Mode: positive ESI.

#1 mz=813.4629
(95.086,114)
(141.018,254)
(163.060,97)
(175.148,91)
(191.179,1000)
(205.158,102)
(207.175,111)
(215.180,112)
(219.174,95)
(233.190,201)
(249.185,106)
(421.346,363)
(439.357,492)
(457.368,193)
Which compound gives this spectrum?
Tentatively Kudzusaponin SA1, CC1(C)CC2C3=CCC4C5(C)CCC(OC6OC(C(=O)O)C(O)C(O)C6OC6OC(CO)C(O)C(O)C6O)C(C)(CO)C5CCC4(C)C3(C)CCC2(C)C(O)C1O or a related isomer (C42H68O15, [M+H]+). Estimated probability 0.52. RT 358 s.
Chance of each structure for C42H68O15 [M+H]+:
- Kudzusaponin SA1, CC1(C)CC2C3=CCC4C5(C)CCC(OC6OC(C(=O)O)C(O)C(O)C6OC6OC(CO)C(O)C(O)C6O)C(C)(CO)C5CCC4(C)C3(C)CCC2(C)C(O)C1O, p=16%
- other, p=84%
Annotated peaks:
- m/z 95.086 C7H11+
- m/z 141.018 C6H5O4+
- m/z 163.060 C6H11O5+
- m/z 175.148 C13H19+
- m/z 191.179 C14H23+
- m/z 205.158 C14H21O+
- m/z 207.175 C14H23O+
- m/z 215.180 C16H23+
- m/z 219.174 C15H23O+
- m/z 233.190 C16H25O+
- m/z 249.185 C16H25O2+
- m/z 421.346 C30H45O+
- m/z 439.357 C30H47O2+
- m/z 457.368 C30H49O3+

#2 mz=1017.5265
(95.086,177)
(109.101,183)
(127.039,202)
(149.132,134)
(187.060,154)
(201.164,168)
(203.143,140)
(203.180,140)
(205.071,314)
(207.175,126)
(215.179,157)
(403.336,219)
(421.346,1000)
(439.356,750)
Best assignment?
Likely formula C50H80O21 ([M+H]+, ion C50H81O21+). Estimated probability 0.84. RT 358 s.
Annotated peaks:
- m/z 95.086 C7H11+
- m/z 109.101 C8H13+
- m/z 127.039 C6H7O3+
- m/z 187.060 C8H11O5+
- m/z 201.164 C15H21+
- m/z 203.143 C14H19O+
- m/z 203.180 C15H23+
- m/z 205.071 C8H13O6+
- m/z 207.175 C14H23O+
- m/z 215.179 C16H23+
- m/z 403.336 C30H43+
- m/z 421.346 C30H45O+
- m/z 439.356 C30H47O2+

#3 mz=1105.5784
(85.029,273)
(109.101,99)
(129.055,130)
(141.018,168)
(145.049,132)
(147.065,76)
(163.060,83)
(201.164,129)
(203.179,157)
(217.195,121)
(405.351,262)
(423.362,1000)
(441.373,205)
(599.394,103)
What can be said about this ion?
Likely formula C54H88O23 ([M+H]+, ion C54H89O23+). Class: Prenol lipids. Estimated probability 0.98. RT 359 s.
Chance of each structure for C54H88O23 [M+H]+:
- Primulic acid, CC1OC(OC2C(OC3CCC4(C)C(CCC5(C)C4CC=C4C6CC(C)(C)CCC6(CO)C(O)CC45C)C3(C)C)OC(C(=O)O)C(OC3OC(COC4OC(CO)C(O)C(O)C4O)C(O)C(O)C3O)C2O)C(O)C(O)C1O, p=26%
- CC1OC(OC2C(OC3OC(CO)C(O)C(O)C3OC3OC(CO)C(O)C(O)C3O)OC(C(=O)OC3CCC4(C)C(CCC5(C)C4CC=C4C6CC(C)(C)CCC6(CO)C(O)CC45C)C3(C)C)C(O)C2O)C(O)C(O)C1O, p=6%
- other, p=68%
Annotated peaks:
- m/z 85.029 C4H5O2+
- m/z 109.101 C8H13+
- m/z 129.055 C6H9O3+
- m/z 141.018 C6H5O4+
- m/z 145.049 C6H9O4+
- m/z 147.065 C6H11O4+
- m/z 163.060 C6H11O5+
- m/z 201.164 C15H21+
- m/z 203.179 C15H23+
- m/z 217.195 C16H25+
- m/z 405.351 C30H45+
- m/z 423.362 C30H47O+
- m/z 441.373 C30H49O2+

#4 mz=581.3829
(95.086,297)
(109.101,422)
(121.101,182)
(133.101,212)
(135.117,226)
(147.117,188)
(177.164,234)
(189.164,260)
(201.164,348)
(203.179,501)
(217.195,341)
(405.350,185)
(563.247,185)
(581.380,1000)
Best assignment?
Candidate ion formulas, none certain: C36H53O6+ (score 0.89, explains 91%). Assuming C36H53O6+: assigned ions: 217.195 C16H25+, 203.179 C15H23+, 201.164 C15H21+, 189.164 C14H21+, 177.164 C13H21+, 147.117 C11H15+, 135.117 C10H15+, 133.101 C10H13+, 121.101 C9H13+, 109.101 C8H13+, 95.086 C7H11+. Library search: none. RT 359 s.

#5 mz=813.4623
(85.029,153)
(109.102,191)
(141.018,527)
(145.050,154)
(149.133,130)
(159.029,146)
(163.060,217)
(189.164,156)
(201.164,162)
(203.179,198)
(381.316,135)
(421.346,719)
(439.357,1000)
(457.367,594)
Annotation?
Tentatively Kudzusaponin SA1, CC1(C)CC2C3=CCC4C5(C)CCC(OC6OC(C(=O)O)C(O)C(O)C6OC6OC(CO)C(O)C(O)C6O)C(C)(CO)C5CCC4(C)C3(C)CCC2(C)C(O)C1O or a related isomer (C42H68O15, [M+H]+). Estimated probability 0.52. RT 362 s.
Chance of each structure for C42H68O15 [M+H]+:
- Kudzusaponin SA1, CC1(C)CC2C3=CCC4C5(C)CCC(OC6OC(C(=O)O)C(O)C(O)C6OC6OC(CO)C(O)C(O)C6O)C(C)(CO)C5CCC4(C)C3(C)CCC2(C)C(O)C1O, p=16%
- other, p=84%
Annotated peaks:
- m/z 85.029 C4H5O2+
- m/z 109.102 C8H13+
- m/z 141.018 C6H5O4+
- m/z 145.050 C6H9O4+
- m/z 159.029 C6H7O5+
- m/z 163.060 C6H11O5+
- m/z 189.164 C14H21+
- m/z 201.164 C15H21+
- m/z 203.179 C15H23+
- m/z 381.316 C27H41O+
- m/z 421.346 C30H45O+
- m/z 439.357 C30H47O2+
- m/z 457.367 C30H49O3+

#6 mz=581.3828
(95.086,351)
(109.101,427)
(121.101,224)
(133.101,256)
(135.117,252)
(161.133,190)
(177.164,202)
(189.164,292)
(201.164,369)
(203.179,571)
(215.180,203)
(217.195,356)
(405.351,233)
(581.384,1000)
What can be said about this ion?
Tentative composition C36H53O6+. Estimated probability 0.78. RT 364 s.
Annotated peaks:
- m/z 95.086 C7H11+
- m/z 109.101 C8H13+
- m/z 121.101 C9H13+
- m/z 133.101 C10H13+
- m/z 135.117 C10H15+
- m/z 161.133 C12H17+
- m/z 177.164 C13H21+
- m/z 189.164 C14H21+
- m/z 201.164 C15H21+
- m/z 203.179 C15H23+
- m/z 215.180 C16H23+
- m/z 217.195 C16H25+
- m/z 405.351 C30H45+
- m/z 581.384 C36H53O6+ precursor

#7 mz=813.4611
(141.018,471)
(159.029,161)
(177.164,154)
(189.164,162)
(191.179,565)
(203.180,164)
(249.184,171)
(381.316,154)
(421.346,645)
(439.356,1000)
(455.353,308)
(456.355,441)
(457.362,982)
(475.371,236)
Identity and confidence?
Tentatively Kudzusaponin SA1, CC1(C)CC2C3=CCC4C5(C)CCC(OC6OC(C(=O)O)C(O)C(O)C6OC6OC(CO)C(O)C(O)C6O)C(C)(CO)C5CCC4(C)C3(C)CCC2(C)C(O)C1O or a related isomer (C42H68O15, [M+H]+). Estimated probability 0.52. RT 364 s.
Chance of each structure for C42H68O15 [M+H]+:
- Kudzusaponin SA1, CC1(C)CC2C3=CCC4C5(C)CCC(OC6OC(C(=O)O)C(O)C(O)C6OC6OC(CO)C(O)C(O)C6O)C(C)(CO)C5CCC4(C)C3(C)CCC2(C)C(O)C1O, p=16%
- other, p=84%
Annotated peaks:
- m/z 141.018 C6H5O4+
- m/z 159.029 C6H7O5+
- m/z 177.164 C13H21+
- m/z 189.164 C14H21+
- m/z 191.179 C14H23+
- m/z 203.180 C15H23+
- m/z 381.316 C27H41O+
- m/z 421.346 C30H45O+
- m/z 439.356 C30H47O2+
- m/z 455.353 C30H47O3+

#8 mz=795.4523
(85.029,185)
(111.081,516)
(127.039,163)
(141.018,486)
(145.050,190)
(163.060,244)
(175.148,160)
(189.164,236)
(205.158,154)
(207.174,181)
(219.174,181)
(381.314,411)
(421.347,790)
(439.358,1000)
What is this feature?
Likely formula C42H66O14 ([M+H]+, ion C42H67O14+). Estimated probability 0.83. RT 366 s.
Chance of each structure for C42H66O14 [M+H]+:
- CC1(C)CC(=O)C2(C)CCC3(C)C(=CCC4C5(C)CCC(OC6OC(C(=O)O)C(O)C(O)C6OC6OC(CO)C(O)C(O)C6O)C(C)(CO)C5CCC43C)C2C1, p=11%
- other, p=89%
Annotated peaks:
- m/z 85.029 C4H5O2+
- m/z 111.081 C7H11O+
- m/z 127.039 C6H7O3+
- m/z 141.018 C6H5O4+
- m/z 145.050 C6H9O4+
- m/z 163.060 C6H11O5+
- m/z 175.148 C13H19+
- m/z 189.164 C14H21+
- m/z 205.158 C14H21O+
- m/z 207.174 C14H23O+
- m/z 219.174 C15H23O+
- m/z 381.314 C27H41O+
- m/z 421.347 C30H45O+
- m/z 439.358 C30H47O2+

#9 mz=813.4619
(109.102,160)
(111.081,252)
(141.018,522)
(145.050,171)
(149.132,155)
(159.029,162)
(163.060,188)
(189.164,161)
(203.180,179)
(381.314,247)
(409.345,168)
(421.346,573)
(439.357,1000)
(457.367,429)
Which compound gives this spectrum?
Tentatively Kudzusaponin SA1, CC1(C)CC2C3=CCC4C5(C)CCC(OC6OC(C(=O)O)C(O)C(O)C6OC6OC(CO)C(O)C(O)C6O)C(C)(CO)C5CCC4(C)C3(C)CCC2(C)C(O)C1O or a related isomer (C42H68O15, [M+H]+). Estimated probability 0.52. RT 366 s.
Chance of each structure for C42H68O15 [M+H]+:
- Kudzusaponin SA1, CC1(C)CC2C3=CCC4C5(C)CCC(OC6OC(C(=O)O)C(O)C(O)C6OC6OC(CO)C(O)C(O)C6O)C(C)(CO)C5CCC4(C)C3(C)CCC2(C)C(O)C1O, p=16%
- other, p=84%
Annotated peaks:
- m/z 109.102 C8H13+
- m/z 111.081 C7H11O+
- m/z 141.018 C6H5O4+
- m/z 145.050 C6H9O4+
- m/z 159.029 C6H7O5+
- m/z 163.060 C6H11O5+
- m/z 189.164 C14H21+
- m/z 203.180 C15H23+
- m/z 421.346 C30H45O+
- m/z 439.357 C30H47O2+
- m/z 457.367 C30H49O3+

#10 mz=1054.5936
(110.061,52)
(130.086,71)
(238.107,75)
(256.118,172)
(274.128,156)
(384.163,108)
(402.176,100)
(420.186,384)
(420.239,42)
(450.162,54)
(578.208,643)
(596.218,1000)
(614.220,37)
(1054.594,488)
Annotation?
Low-mass fragments fit 130.086 C6H12NO2+, 110.061 C6H8NO+. No formula scored well. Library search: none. RT 367 s.

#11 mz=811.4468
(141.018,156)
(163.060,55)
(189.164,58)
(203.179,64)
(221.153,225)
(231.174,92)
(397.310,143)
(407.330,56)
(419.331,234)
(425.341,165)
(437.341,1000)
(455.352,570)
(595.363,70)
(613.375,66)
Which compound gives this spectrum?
Likely formula C42H66O15 ([M+H]+, ion C42H67O15+). Estimated probability 0.80. RT 367 s.
Chance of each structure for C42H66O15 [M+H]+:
- Azukisaponin III, CC1(C(=O)O)CCC2(C)CCC3(C)C(=CCC4C5(C)CCC(OC6OC(C(=O)O)C(O)C(O)C6OC6OC(CO)C(O)C(O)C6O)C(C)(CO)C5CCC43C)C2C1, p=12%
- other, p=88%
Annotated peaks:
- m/z 141.018 C6H5O4+
- m/z 163.060 C6H11O5+
- m/z 189.164 C14H21+
- m/z 203.179 C15H23+
- m/z 221.153 C14H21O2+
- m/z 231.174 C16H23O+
- m/z 397.310 C27H41O2+
- m/z 407.330 C29H43O+
- m/z 419.331 C30H43O+
- m/z 425.341 C29H45O2+
- m/z 437.341 C30H45O2+
- m/z 455.352 C30H47O3+
- m/z 613.375 C36H53O8+

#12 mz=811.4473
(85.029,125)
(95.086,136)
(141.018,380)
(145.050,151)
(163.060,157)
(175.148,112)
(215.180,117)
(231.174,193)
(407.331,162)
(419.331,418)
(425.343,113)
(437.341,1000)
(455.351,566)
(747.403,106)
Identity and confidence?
Likely formula C42H66O15 ([M+H]+, ion C42H67O15+). Estimated probability 0.80. RT 370 s.
Chance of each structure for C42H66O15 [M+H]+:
- Azukisaponin III, CC1(C(=O)O)CCC2(C)CCC3(C)C(=CCC4C5(C)CCC(OC6OC(C(=O)O)C(O)C(O)C6OC6OC(CO)C(O)C(O)C6O)C(C)(CO)C5CCC43C)C2C1, p=12%
- other, p=88%
Annotated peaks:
- m/z 85.029 C4H5O2+
- m/z 95.086 C7H11+
- m/z 141.018 C6H5O4+
- m/z 145.050 C6H9O4+
- m/z 163.060 C6H11O5+
- m/z 175.148 C13H19+
- m/z 215.180 C16H23+
- m/z 231.174 C16H23O+
- m/z 407.331 C29H43O+
- m/z 419.331 C30H43O+
- m/z 425.343 C29H45O2+
- m/z 437.341 C30H45O2+
- m/z 455.351 C30H47O3+

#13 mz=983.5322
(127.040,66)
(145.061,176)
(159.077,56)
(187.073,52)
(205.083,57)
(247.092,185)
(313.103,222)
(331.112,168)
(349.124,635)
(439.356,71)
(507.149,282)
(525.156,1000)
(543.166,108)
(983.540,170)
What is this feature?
Low-mass fragments fit 159.077 C6H11N2O3+, 145.061 C5H9N2O3+, 127.040 C6H7O3+. No formula scored well. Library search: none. RT 371 s.

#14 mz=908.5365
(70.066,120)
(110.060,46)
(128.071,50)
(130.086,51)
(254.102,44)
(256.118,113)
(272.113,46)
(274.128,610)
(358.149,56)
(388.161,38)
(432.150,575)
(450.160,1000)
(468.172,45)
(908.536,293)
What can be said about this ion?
Tentative composition C48H78NO15+. Estimated probability 0.65. RT 371 s.
Annotated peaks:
- m/z 70.066 C4H8N+
- m/z 110.060 C6H8NO+
- m/z 128.071 C6H10NO2+
- m/z 130.086 C6H12NO2+
- m/z 254.102 C12H16NO5+
- m/z 256.118 C12H18NO5+
- m/z 272.113 C12H18NO6+
- m/z 274.128 C12H20NO6+
- m/z 358.149 C16H24NO8+
- m/z 432.150 C18H26NO11+
- m/z 450.160 C18H28NO12+
- m/z 468.172 C18H30NO13+
- m/z 908.536 C48H78NO15+ precursor

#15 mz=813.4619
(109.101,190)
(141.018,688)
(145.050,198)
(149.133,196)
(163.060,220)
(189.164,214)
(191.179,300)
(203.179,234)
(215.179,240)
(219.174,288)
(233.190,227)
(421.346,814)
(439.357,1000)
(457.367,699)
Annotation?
Tentatively Kudzusaponin SA1, CC1(C)CC2C3=CCC4C5(C)CCC(OC6OC(C(=O)O)C(O)C(O)C6OC6OC(CO)C(O)C(O)C6O)C(C)(CO)C5CCC4(C)C3(C)CCC2(C)C(O)C1O or a related isomer (C42H68O15, [M+H]+). Estimated probability 0.52. RT 372 s.
Chance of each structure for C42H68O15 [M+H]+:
- Kudzusaponin SA1, CC1(C)CC2C3=CCC4C5(C)CCC(OC6OC(C(=O)O)C(O)C(O)C6OC6OC(CO)C(O)C(O)C6O)C(C)(CO)C5CCC4(C)C3(C)CCC2(C)C(O)C1O, p=16%
- other, p=84%
Annotated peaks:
- m/z 109.101 C8H13+
- m/z 141.018 C6H5O4+
- m/z 145.050 C6H9O4+
- m/z 163.060 C6H11O5+
- m/z 189.164 C14H21+
- m/z 191.179 C14H23+
- m/z 203.179 C15H23+
- m/z 215.179 C16H23+
- m/z 219.174 C15H23O+
- m/z 233.190 C16H25O+
- m/z 421.346 C30H45O+
- m/z 439.357 C30H47O2+
- m/z 457.367 C30H49O3+

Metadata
Organism: Galega officinalis
Mass spectrometer: Orbitrap Fusion
Setting: botanical garden, adult live plants
Title: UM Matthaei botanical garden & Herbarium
